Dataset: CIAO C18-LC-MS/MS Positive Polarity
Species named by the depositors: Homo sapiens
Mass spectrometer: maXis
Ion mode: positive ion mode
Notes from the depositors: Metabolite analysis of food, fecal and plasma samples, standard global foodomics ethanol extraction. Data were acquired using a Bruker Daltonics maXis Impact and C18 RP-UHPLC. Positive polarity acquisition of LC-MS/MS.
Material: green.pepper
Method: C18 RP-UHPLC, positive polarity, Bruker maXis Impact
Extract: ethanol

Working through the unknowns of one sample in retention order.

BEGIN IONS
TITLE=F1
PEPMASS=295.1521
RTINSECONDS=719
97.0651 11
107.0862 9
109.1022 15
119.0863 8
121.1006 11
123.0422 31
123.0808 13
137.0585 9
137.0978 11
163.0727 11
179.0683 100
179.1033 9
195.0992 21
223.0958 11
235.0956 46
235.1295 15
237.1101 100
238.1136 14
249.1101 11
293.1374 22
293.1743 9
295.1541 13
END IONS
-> Tentative composition C14H24NaO5+. This scan alone may not settle the call. Confidence 0.78.
Structure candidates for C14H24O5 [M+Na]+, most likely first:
1,2-bis[(4S)-2,2-dimethyl-1,3-dioxolan-4-yl]but-3-en-2-ol, C=CC(O)(CC1COC(C)(C)O1)C1COC(C)(C)O1 (0.12)
other (0.88)
Peak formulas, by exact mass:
m/z 295.1541 C14H24NaO5+ (precursor)
m/z 249.1101 C12H18NaO4+
m/z 237.1101 C11H18NaO4+
m/z 235.0956 C11H16NaO4+
m/z 195.0992 C9H16NaO3+
m/z 179.0683 C8H12NaO3+
m/z 163.0727 C8H12NaO2+
m/z 137.0585 C6H10NaO2+
m/z 123.0808 C8H11O+
m/z 123.0422 C5H8NaO2+
m/z 121.1006 C9H13+
m/z 119.0863 C9H11+
m/z 109.1022 C8H13+
m/z 107.0862 C8H11+
m/z 97.0651 C6H9O+

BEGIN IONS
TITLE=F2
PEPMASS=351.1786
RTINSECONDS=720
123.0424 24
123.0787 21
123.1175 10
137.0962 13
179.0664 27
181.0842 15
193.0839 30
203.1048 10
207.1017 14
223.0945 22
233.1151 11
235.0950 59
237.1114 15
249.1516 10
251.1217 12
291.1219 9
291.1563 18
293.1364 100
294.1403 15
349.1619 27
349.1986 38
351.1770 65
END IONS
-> Ion C17H28NaO6+, likely [M+Na]+ of C17H28O6; structure open. Confidence 0.80.
Peak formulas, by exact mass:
m/z 351.1770 C17H28NaO6+ (precursor)
m/z 293.1364 C14H22NaO5+
m/z 291.1563 C15H24NaO4+
m/z 291.1219 C14H20NaO5+
m/z 235.0950 C11H16NaO4+
m/z 233.1151 C12H18NaO3+
m/z 223.0945 C10H16NaO4+
m/z 207.1017 C12H15O3+
m/z 203.1048 C11H16NaO2+
m/z 193.0839 C9H14NaO3+
m/z 181.0842 C8H14NaO3+
m/z 137.0962 C9H13O+
m/z 123.1175 C9H15+
m/z 123.0787 C6H12NaO+
m/z 123.0424 C5H8NaO2+

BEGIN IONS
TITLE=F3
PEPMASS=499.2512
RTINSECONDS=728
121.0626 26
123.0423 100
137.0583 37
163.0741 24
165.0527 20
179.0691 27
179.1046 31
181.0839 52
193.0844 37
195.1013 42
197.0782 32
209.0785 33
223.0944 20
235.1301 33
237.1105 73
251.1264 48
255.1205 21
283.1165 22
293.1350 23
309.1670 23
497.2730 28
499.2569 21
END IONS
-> No confident match or formula.

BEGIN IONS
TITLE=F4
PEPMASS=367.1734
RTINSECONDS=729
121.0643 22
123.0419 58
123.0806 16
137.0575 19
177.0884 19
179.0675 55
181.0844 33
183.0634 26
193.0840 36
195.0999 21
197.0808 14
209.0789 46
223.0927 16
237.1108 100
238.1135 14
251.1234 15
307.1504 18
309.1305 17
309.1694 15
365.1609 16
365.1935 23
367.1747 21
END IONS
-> Ion C17H28NaO7+, likely [M+Na]+ of C17H28O7; structure open. This scan alone may not settle the call. Confidence 0.73.
Peak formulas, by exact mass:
m/z 367.1747 C17H28NaO7+ (precursor)
m/z 309.1694 C17H25O5+
m/z 309.1305 C14H22NaO6+
m/z 237.1108 C11H18NaO4+
m/z 209.0789 C9H14NaO4+
m/z 197.0808 C10H13O4+
m/z 195.0999 C9H16NaO3+
m/z 193.0840 C9H14NaO3+
m/z 183.0634 C7H12NaO4+
m/z 181.0844 C8H14NaO3+
m/z 179.0675 C8H12NaO3+
m/z 177.0884 C9H14NaO2+
m/z 137.0575 C6H10NaO2+
m/z 123.0806 C8H11O+
m/z 123.0419 C5H8NaO2+
m/z 121.0643 C8H9O+

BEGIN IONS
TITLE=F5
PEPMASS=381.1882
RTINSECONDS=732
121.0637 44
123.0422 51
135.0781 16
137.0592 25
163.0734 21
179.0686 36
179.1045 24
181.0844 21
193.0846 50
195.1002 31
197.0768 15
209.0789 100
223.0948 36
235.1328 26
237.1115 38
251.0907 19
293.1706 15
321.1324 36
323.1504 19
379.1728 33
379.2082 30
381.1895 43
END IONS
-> Ion C18H30NaO7+, likely [M+Na]+ of C18H30O7; structure open. This scan alone may not settle the call. Confidence 0.86.
Peak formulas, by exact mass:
m/z 381.1895 C18H30NaO7+ (precursor)
m/z 321.1324 C15H22NaO6+
m/z 251.0907 C11H16NaO5+
m/z 235.1328 C14H19O3+
m/z 223.0948 C10H16NaO4+
m/z 209.0789 C9H14NaO4+
m/z 195.1002 C9H16NaO3+
m/z 193.0846 C9H14NaO3+
m/z 181.0844 C8H14NaO3+
m/z 179.1045 C9H16NaO2+
m/z 179.0686 C8H12NaO3+
m/z 163.0734 C8H12NaO2+
m/z 137.0592 C8H9O2+
m/z 135.0781 C7H12NaO+
m/z 123.0422 C5H8NaO2+

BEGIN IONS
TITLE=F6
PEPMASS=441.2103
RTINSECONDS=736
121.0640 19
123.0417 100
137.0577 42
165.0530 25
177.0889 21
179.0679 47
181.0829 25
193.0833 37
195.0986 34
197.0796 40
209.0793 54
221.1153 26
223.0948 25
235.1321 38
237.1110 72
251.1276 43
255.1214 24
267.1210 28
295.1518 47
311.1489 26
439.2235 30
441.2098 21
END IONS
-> Ion C20H34NaO9+, likely [M+Na]+ of C20H34O9; structure open. This scan alone may not settle the call. Confidence 0.81.
Peak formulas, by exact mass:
m/z 441.2098 C20H34NaO9+ (precursor)
m/z 311.1489 C16H23O6+
m/z 295.1518 C14H24NaO5+
m/z 267.1210 C12H20NaO5+
m/z 255.1214 C11H20NaO5+
m/z 251.1276 C14H19O4+
m/z 237.1110 C11H18NaO4+
m/z 223.0948 C10H16NaO4+
m/z 221.1153 C11H18NaO3+
m/z 209.0793 C9H14NaO4+
m/z 197.0796 C8H14NaO4+
m/z 193.0833 C9H14NaO3+
m/z 179.0679 C8H12NaO3+
m/z 177.0889 C9H14NaO2+
m/z 165.0530 C7H10NaO3+
m/z 137.0577 C6H10NaO2+
m/z 123.0417 C5H8NaO2+

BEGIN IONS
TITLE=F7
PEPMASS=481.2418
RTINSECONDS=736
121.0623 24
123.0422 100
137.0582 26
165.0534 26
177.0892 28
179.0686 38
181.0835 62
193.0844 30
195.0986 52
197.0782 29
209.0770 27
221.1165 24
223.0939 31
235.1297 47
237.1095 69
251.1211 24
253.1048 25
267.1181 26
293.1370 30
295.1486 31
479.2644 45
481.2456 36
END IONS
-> Tentative composition C23H38NaO9+. This scan alone may not settle the call. Confidence 0.71.
Peak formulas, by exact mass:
m/z 481.2456 C23H38NaO9+ (precursor)
m/z 293.1370 C14H22NaO5+
m/z 253.1048 C11H18NaO5+
m/z 237.1095 C11H18NaO4+
m/z 223.0939 C10H16NaO4+
m/z 197.0782 C8H14NaO4+
m/z 193.0844 C9H14NaO3+
m/z 181.0835 C8H14NaO3+
m/z 179.0686 C8H12NaO3+
m/z 177.0892 C9H14NaO2+
m/z 165.0534 C7H10NaO3+
m/z 137.0582 C6H10NaO2+
m/z 123.0422 C5H8NaO2+
m/z 121.0623 C6H10NaO+

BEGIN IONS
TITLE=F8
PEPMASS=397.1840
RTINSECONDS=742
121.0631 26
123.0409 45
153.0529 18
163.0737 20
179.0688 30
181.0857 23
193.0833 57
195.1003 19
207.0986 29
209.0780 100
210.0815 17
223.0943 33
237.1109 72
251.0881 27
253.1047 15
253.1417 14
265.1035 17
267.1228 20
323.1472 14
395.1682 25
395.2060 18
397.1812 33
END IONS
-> Ion C18H30NaO8+, likely [M+Na]+ of C18H30O8; structure open. Confidence 0.86.
Peak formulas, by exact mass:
m/z 397.1812 C18H30NaO8+ (precursor)
m/z 323.1472 C15H24NaO6+
m/z 267.1228 C14H19O5+
m/z 253.1417 C12H22NaO4+
m/z 253.1047 C11H18NaO5+
m/z 237.1109 C11H18NaO4+
m/z 223.0943 C10H16NaO4+
m/z 209.0780 C9H14NaO4+
m/z 195.1003 C9H16NaO3+
m/z 193.0833 C9H14NaO3+
m/z 181.0857 C10H13O3+
m/z 179.0688 C8H12NaO3+
m/z 163.0737 C8H12NaO2+
m/z 153.0529 C6H10NaO3+
m/z 121.0631 C6H10NaO+

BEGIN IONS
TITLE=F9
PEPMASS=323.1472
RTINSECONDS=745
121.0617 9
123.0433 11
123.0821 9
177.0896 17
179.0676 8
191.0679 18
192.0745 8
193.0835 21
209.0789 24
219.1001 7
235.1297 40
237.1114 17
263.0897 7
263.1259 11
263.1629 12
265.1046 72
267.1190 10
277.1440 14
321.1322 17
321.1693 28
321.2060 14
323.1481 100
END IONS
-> Ion C15H24NaO6+, likely [M+Na]+ of C15H24O6; structure open. This scan alone may not settle the call. Confidence 0.83.
Peak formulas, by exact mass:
m/z 323.1481 C15H24NaO6+ (precursor)
m/z 265.1046 C12H18NaO5+
m/z 263.1259 C13H20NaO4+
m/z 263.0897 C12H16NaO5+
m/z 219.1001 C11H16NaO3+
m/z 209.0789 C9H14NaO4+
m/z 193.0835 C9H14NaO3+
m/z 191.0679 C9H12NaO3+
m/z 179.0676 C8H12NaO3+
m/z 177.0896 C9H14NaO2+
m/z 121.0617 C6H10NaO+

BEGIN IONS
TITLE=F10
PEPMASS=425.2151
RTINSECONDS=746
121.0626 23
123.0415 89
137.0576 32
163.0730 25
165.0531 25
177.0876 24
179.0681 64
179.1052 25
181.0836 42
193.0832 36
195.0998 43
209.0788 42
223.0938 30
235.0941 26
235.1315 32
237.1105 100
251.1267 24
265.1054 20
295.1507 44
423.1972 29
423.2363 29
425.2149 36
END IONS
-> Ion C20H34NaO8+, likely [M+Na]+ of C20H34O8; structure open. Confidence 0.89.
Peak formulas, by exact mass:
m/z 425.2149 C20H34NaO8+ (precursor)
m/z 265.1054 C12H18NaO5+
m/z 251.1267 C12H20NaO4+
m/z 237.1105 C11H18NaO4+
m/z 235.1315 C12H20NaO3+
m/z 235.0941 C11H16NaO4+
m/z 223.0938 C10H16NaO4+
m/z 209.0788 C9H14NaO4+
m/z 195.0998 C9H16NaO3+
m/z 193.0832 C9H14NaO3+
m/z 181.0836 C8H14NaO3+
m/z 179.1052 C9H16NaO2+
m/z 179.0681 C8H12NaO3+
m/z 165.0531 C7H10NaO3+
m/z 163.0730 C8H12NaO2+
m/z 137.0576 C6H10NaO2+
m/z 123.0415 C5H8NaO2+
m/z 121.0626 C6H10NaO+

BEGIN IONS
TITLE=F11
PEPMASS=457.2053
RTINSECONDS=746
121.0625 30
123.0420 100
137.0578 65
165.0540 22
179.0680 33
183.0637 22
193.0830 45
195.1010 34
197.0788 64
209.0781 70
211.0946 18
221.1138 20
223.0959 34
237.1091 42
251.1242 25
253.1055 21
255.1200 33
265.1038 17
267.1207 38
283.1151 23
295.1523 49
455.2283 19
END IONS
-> Ion C20H34NaO10+, likely [M+Na]+ of C20H34O10; structure open. This scan alone may not settle the call. Confidence 0.80.
Peak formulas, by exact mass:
m/z 295.1523 C14H24NaO5+
m/z 283.1151 C12H20NaO6+
m/z 267.1207 C12H20NaO5+
m/z 255.1200 C11H20NaO5+
m/z 253.1055 C11H18NaO5+
m/z 211.0946 C9H16NaO4+
m/z 209.0781 C9H14NaO4+
m/z 197.0788 C8H14NaO4+
m/z 193.0830 C9H14NaO3+
m/z 183.0637 C7H12NaO4+
m/z 179.0680 C8H12NaO3+
m/z 137.0578 C6H10NaO2+
m/z 123.0420 C5H8NaO2+
m/z 121.0625 C6H10NaO+

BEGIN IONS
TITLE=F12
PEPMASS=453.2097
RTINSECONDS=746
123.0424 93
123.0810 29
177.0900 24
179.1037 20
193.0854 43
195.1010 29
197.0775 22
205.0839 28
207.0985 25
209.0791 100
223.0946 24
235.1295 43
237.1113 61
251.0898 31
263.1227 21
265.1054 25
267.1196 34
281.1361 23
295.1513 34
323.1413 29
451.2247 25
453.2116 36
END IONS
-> Ion C21H34NaO9+, likely [M+Na]+ of C21H34O9; structure open. This scan alone may not settle the call. Confidence 0.72.
Peak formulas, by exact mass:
m/z 453.2116 C21H34NaO9+ (precursor)
m/z 295.1513 C14H24NaO5+
m/z 281.1361 C13H22NaO5+
m/z 265.1054 C12H18NaO5+
m/z 251.0898 C11H16NaO5+
m/z 237.1113 C11H18NaO4+
m/z 223.0946 C10H16NaO4+
m/z 209.0791 C9H14NaO4+
m/z 205.0839 C10H14NaO3+
m/z 193.0854 C11H13O3+
m/z 179.1037 C9H16NaO2+
m/z 177.0900 C9H14NaO2+
m/z 123.0810 C8H11O+
m/z 123.0424 C5H8NaO2+

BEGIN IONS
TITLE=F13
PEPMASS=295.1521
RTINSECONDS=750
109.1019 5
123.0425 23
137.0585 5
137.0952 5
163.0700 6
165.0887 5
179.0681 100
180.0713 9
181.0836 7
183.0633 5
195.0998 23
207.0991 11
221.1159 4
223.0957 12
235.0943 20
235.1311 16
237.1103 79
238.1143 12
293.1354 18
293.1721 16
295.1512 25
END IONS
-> Tentative composition C14H24NaO5+. Confidence 0.80.
Structure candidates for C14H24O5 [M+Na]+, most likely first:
1,2-bis[(4S)-2,2-dimethyl-1,3-dioxolan-4-yl]but-3-en-2-ol, C=CC(O)(CC1COC(C)(C)O1)C1COC(C)(C)O1 (0.16)
other (0.84)
Peak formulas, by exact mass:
m/z 295.1512 C14H24NaO5+ (precursor)
m/z 237.1103 C11H18NaO4+
m/z 235.1311 C12H20NaO3+
m/z 235.0943 C11H16NaO4+
m/z 221.1159 C11H18NaO3+
m/z 207.0991 C10H16NaO3+
m/z 195.0998 C9H16NaO3+
m/z 183.0633 C7H12NaO4+
m/z 181.0836 C8H14NaO3+
m/z 179.0681 C8H12NaO3+
m/z 165.0887 C8H14NaO2+
m/z 137.0585 C6H10NaO2+
m/z 123.0425 C5H8NaO2+
m/z 109.1019 C8H13+

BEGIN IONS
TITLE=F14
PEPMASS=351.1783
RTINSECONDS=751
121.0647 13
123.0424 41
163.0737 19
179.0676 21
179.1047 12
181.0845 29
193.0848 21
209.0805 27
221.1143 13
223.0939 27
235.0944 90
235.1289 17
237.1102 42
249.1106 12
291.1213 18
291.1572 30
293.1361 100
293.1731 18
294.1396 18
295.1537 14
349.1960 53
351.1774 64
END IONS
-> Ion C17H28NaO6+, likely [M+Na]+ of C17H28O6; structure open. Confidence 0.82.
Peak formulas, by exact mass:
m/z 351.1774 C17H28NaO6+ (precursor)
m/z 295.1537 C16H23O5+
m/z 293.1731 C15H26NaO4+
m/z 293.1361 C14H22NaO5+
m/z 291.1572 C15H24NaO4+
m/z 291.1213 C14H20NaO5+
m/z 249.1106 C12H18NaO4+
m/z 237.1102 C11H18NaO4+
m/z 235.0944 C11H16NaO4+
m/z 223.0939 C10H16NaO4+
m/z 209.0805 C11H13O4+
m/z 193.0848 C9H14NaO3+
m/z 181.0845 C8H14NaO3+
m/z 179.1047 C9H16NaO2+
m/z 179.0676 C8H12NaO3+
m/z 163.0737 C8H12NaO2+
m/z 123.0424 C5H8NaO2+
m/z 121.0647 C8H9O+

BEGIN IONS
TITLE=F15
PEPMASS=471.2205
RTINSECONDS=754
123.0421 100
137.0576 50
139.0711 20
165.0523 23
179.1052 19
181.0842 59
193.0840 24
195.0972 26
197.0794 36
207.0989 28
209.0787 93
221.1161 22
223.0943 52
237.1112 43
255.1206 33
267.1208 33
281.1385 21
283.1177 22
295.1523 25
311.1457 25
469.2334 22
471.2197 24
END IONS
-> Tentative composition C21H36NaO10+. Another ion of the same compound would help confirm this. Confidence 0.59.
Peak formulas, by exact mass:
m/z 471.2197 C21H36NaO10+ (precursor)
m/z 295.1523 C14H24NaO5+
m/z 283.1177 C14H19O6+
m/z 281.1385 C15H21O5+
m/z 267.1208 C12H20NaO5+
m/z 255.1206 C11H20NaO5+
m/z 237.1112 C11H18NaO4+
m/z 223.0943 C10H16NaO4+
m/z 221.1161 C11H18NaO3+
m/z 209.0787 C9H14NaO4+
m/z 207.0989 C10H16NaO3+
m/z 197.0794 C8H14NaO4+
m/z 193.0840 C9H14NaO3+
m/z 181.0842 C8H14NaO3+
m/z 179.1052 C9H16NaO2+
m/z 165.0523 C7H10NaO3+
m/z 137.0576 C6H10NaO2+
m/z 123.0421 C5H8NaO2+

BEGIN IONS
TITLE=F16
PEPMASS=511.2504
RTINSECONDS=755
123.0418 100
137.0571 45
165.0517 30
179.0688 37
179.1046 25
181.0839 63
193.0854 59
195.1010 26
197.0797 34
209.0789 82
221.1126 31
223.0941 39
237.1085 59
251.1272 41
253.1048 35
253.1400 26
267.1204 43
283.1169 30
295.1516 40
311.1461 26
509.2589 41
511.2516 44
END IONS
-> Tentative composition C22H35N6O8+. This spectrum alone may not be enough to confirm it. Confidence 0.71.
Structure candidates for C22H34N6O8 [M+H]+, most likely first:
CC(NC(=O)C1CCCN1C(=O)CNC(=O)C1CC(O)CN1C(=O)C1CCCN1C(=O)CN)C(=O)O (0.45)
other (0.55)
Peak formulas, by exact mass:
m/z 511.2516 C22H35N6O8+ (precursor)
m/z 283.1169 C12H17N3O5+•
m/z 253.1400 C9H21N2O6+
m/z 253.1048 C9H13N6O3+
m/z 251.1272 C12H17N3O3+•
m/z 237.1085 C8H17N2O6+
m/z 223.0941 C8H11N6O2+
m/z 209.0789 C7H9N6O2+
m/z 197.0797 C8H11N3O3+•
m/z 195.1010 C9H13N3O2+•
m/z 181.0839 C6H9N6O+
m/z 179.1046 C7H11N6+
m/z 179.0688 C6H7N6O+

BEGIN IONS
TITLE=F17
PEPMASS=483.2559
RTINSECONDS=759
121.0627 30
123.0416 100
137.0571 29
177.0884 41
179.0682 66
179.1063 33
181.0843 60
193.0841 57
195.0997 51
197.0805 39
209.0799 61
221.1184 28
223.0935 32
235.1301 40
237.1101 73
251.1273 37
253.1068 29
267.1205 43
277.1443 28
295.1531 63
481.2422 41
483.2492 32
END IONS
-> No confident match or formula.

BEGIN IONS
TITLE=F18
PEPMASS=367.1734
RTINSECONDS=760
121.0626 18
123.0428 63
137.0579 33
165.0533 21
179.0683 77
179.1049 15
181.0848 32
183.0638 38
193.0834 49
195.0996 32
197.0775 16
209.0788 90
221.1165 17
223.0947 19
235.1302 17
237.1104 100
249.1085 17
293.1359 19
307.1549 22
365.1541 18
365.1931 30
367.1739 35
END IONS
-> Tentative composition C17H28NaO7+. This spectrum alone may not be enough to confirm it. Confidence 0.67.
Peak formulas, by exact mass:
m/z 367.1739 C17H28NaO7+ (precursor)
m/z 307.1549 C17H23O5+
m/z 293.1359 C14H22NaO5+
m/z 237.1104 C11H18NaO4+
m/z 235.1302 C12H20NaO3+
m/z 223.0947 C10H16NaO4+
m/z 209.0788 C9H14NaO4+
m/z 195.0996 C9H16NaO3+
m/z 193.0834 C9H14NaO3+
m/z 183.0638 C7H12NaO4+
m/z 181.0848 C8H14NaO3+
m/z 179.1049 C9H16NaO2+
m/z 179.0683 C8H12NaO3+
m/z 165.0533 C7H10NaO3+
m/z 137.0579 C6H10NaO2+
m/z 123.0428 C5H8NaO2+
m/z 121.0626 C6H10NaO+

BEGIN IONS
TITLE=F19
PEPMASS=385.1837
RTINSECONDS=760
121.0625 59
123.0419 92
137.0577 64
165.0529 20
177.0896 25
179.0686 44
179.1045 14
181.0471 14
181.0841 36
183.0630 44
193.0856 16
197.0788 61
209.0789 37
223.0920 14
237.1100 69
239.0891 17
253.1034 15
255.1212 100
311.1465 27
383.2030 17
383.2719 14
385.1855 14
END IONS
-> Tentative composition C17H30NaO8+. Confidence 0.60.
Peak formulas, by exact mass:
m/z 385.1855 C17H30NaO8+ (precursor)
m/z 311.1465 C14H24NaO6+
m/z 255.1212 C11H20NaO5+
m/z 239.0891 C10H16NaO5+
m/z 237.1100 C11H18NaO4+
m/z 209.0789 C9H14NaO4+
m/z 197.0788 C8H14NaO4+
m/z 193.0856 C11H13O3+
m/z 183.0630 C7H12NaO4+
m/z 181.0841 C8H14NaO3+
m/z 181.0471 C7H10NaO4+
m/z 179.1045 C9H16NaO2+
m/z 179.0686 C8H12NaO3+
m/z 177.0896 C9H14NaO2+
m/z 165.0529 C7H10NaO3+
m/z 137.0577 C6H10NaO2+
m/z 123.0419 C5H8NaO2+
m/z 121.0625 C6H10NaO+

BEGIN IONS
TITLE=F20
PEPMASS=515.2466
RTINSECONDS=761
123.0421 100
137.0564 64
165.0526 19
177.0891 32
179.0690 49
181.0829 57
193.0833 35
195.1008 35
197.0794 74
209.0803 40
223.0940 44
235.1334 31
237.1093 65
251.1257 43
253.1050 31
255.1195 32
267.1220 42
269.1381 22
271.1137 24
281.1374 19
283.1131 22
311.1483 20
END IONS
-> Tentative composition C21H35N6O9+. This spectrum alone may not be enough to confirm it. Confidence 0.77.
Peak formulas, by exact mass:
m/z 271.1137 C8H19N2O8+
m/z 269.1381 C14H21O5+
m/z 267.1220 C12H17N3O4+•
m/z 255.1195 C8H19N2O7+
m/z 253.1050 C9H13N6O3+
m/z 251.1257 C10H15N6O2+
m/z 235.1334 C14H19O3+
m/z 223.0940 C8H11N6O2+
m/z 209.0803 C9H11N3O3+•
m/z 197.0794 C6H9N6O2+
m/z 195.1008 C9H13N3O2+•
m/z 177.0891 C7H9N6+

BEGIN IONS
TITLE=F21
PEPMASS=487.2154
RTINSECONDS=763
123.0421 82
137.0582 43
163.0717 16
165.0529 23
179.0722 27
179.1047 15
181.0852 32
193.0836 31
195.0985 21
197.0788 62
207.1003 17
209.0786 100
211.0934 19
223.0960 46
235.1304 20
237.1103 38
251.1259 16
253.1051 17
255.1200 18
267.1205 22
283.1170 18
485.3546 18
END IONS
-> Not annotated.

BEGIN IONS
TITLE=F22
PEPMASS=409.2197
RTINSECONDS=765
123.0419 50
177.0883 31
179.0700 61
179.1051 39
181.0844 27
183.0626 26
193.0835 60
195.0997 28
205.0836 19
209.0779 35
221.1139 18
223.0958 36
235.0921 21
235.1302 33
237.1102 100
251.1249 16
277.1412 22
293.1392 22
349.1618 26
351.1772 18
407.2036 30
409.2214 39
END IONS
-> Tentative composition C20H34NaO7+. This spectrum alone may not be enough to confirm it. Confidence 0.58.
Peak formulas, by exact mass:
m/z 409.2214 C20H34NaO7+ (precursor)
m/z 351.1772 C17H28NaO6+
m/z 349.1618 C17H26NaO6+
m/z 277.1412 C14H22NaO4+
m/z 251.1249 C12H20NaO4+
m/z 237.1102 C11H18NaO4+
m/z 235.1302 C12H20NaO3+
m/z 205.0836 C10H14NaO3+
m/z 195.0997 C9H16NaO3+
m/z 193.0835 C9H14NaO3+
m/z 183.0626 C7H12NaO4+
m/z 181.0844 C8H14NaO3+
m/z 179.1051 C9H16NaO2+
m/z 179.0700 C10H11O3+
m/z 177.0883 C9H14NaO2+
m/z 123.0419 C5H8NaO2+
